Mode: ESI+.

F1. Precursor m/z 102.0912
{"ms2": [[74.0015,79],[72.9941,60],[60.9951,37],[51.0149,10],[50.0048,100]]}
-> Best ion formula, uncertain: C5H12NO+. Some main peaks are unassigned, so the spectrum may be mixed. It comes off at 0.9 min.

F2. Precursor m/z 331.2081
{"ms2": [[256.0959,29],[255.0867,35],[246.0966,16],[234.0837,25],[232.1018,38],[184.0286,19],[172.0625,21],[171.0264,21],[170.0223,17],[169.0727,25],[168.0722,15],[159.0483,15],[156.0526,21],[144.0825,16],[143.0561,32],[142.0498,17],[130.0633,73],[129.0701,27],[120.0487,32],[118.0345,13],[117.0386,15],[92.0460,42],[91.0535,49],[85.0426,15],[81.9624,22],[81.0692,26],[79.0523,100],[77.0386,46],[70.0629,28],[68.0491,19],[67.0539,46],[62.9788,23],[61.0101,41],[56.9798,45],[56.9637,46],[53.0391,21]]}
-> By mass alone: 129.0701 C10H9+, 77.0386 C6H5+, 53.0391 C4H5+. Formula: undetermined. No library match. It comes off at 1.4 min.

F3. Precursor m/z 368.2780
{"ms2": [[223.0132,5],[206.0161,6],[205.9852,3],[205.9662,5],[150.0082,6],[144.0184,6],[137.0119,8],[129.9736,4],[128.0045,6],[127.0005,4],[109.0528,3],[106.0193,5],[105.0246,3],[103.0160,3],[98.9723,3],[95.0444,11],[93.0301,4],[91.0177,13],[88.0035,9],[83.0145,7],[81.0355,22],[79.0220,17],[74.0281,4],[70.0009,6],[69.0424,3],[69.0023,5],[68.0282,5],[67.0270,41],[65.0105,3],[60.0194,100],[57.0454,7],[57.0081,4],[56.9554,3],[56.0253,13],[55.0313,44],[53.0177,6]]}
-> Best ion formula, uncertain: C21H38NO4+. This scan alone may not settle the call. It comes off at 1.6 min.

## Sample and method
Organism: Antarctic bacteria
Mass spectrometer: Agilent QTOF
Treatment: lipopolysaccharide (LPS)
Medium: M2
Title: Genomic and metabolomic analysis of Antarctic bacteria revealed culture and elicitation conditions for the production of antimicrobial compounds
